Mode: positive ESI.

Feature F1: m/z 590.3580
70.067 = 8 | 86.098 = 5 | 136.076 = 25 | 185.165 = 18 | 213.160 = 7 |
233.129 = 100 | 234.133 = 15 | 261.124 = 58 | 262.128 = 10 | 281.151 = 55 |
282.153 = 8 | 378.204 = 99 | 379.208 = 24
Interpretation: Ion formula probably C30H48N5O7+. A better scan would help confirm this. RT 209 s.
Peak assignments: 70.067 C4H8N+ | 86.098 C5H12N+ | 136.076 C8H10NO+ | 185.165 C10H21N2O+ | 213.160 C11H21N2O2+ | 378.204 C19H28N3O5+

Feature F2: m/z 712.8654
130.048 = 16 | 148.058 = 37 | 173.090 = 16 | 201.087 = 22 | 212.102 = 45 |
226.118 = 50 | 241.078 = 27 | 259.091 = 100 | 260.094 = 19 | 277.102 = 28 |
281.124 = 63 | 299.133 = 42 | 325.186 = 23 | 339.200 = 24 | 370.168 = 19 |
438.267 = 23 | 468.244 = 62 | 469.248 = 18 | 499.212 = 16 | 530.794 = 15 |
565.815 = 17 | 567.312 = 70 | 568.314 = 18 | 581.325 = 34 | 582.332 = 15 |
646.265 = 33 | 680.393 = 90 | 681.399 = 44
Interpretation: Not annotated. RT 213 s.

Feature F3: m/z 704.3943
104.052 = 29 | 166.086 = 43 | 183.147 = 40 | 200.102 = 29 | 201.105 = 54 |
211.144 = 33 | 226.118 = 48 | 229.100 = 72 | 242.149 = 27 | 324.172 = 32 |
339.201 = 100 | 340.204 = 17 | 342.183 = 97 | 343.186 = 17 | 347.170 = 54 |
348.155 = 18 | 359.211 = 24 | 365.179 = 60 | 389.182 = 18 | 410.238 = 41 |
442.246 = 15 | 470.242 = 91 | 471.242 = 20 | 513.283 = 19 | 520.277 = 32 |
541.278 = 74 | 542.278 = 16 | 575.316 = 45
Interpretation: Not annotated. RT 214 s.

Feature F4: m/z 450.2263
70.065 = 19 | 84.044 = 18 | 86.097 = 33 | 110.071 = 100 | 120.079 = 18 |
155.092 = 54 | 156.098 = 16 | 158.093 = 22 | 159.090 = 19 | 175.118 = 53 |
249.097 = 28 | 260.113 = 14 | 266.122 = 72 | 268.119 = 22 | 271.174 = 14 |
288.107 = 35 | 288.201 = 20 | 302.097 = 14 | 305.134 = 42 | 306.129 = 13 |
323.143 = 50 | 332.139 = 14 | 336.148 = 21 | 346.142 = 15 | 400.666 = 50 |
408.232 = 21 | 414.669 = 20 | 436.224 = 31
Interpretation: Low-mass fragments fit 86.097 C5H12N+, 70.065 C4H8N+. Possible markers: 86.097 (leucine or isoleucine immonium), 70.065 (proline immonium). RT 215 s.

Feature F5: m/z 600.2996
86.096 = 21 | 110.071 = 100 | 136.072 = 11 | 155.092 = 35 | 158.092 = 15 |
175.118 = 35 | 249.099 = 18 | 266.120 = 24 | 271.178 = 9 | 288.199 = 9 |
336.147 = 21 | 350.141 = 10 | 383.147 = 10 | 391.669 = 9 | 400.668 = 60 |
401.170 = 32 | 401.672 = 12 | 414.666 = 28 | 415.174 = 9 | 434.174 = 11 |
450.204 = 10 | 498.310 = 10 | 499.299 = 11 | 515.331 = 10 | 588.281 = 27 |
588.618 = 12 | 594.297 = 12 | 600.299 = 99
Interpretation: Low-mass fragments fit 86.096 C5H12N+. Possible markers: 86.096 (leucine or isoleucine immonium). RT 215 s.

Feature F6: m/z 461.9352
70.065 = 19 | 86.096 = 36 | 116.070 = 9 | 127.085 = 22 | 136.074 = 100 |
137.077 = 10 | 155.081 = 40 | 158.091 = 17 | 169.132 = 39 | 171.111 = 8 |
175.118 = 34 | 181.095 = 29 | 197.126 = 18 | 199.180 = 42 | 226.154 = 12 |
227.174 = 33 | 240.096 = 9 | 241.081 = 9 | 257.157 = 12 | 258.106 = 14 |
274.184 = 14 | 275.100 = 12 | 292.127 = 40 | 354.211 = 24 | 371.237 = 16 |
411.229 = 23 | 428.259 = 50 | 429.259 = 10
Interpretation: Low-mass fragments fit 116.070 C5H10NO2+, 86.096 C5H12N+, 70.065 C4H8N+. Possible markers: 86.096 (leucine or isoleucine immonium), 70.065 (proline immonium). RT 216 s.

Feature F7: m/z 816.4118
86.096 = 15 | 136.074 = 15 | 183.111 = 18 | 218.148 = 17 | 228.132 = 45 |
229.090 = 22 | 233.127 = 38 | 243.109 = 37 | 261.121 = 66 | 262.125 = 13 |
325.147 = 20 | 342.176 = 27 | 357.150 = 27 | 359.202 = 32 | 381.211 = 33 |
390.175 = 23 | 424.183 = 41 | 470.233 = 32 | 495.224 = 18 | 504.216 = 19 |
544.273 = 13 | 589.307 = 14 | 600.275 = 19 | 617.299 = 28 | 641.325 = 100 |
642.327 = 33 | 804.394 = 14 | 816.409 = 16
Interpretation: Low-mass fragments fit 86.096 C5H12N+. RT 220 s.

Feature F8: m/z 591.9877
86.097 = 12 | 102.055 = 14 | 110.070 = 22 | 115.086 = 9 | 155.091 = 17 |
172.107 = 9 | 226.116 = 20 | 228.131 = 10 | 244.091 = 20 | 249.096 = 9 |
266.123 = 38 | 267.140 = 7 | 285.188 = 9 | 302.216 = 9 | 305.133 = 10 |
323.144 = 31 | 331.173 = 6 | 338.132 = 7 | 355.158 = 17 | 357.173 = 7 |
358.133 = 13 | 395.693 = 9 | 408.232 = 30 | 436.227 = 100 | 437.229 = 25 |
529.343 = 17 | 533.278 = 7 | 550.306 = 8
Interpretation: Low-mass fragments fit 115.086 C5H11N2O+, 102.055 C4H8NO2+, 86.097 C5H12N+. RT 226 s.

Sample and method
Organism: Mus musculus
Mass spectrometer: impact
Method: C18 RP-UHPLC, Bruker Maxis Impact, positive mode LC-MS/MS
Tags: GNPS, Metabolomics, mus musculus
MassIVE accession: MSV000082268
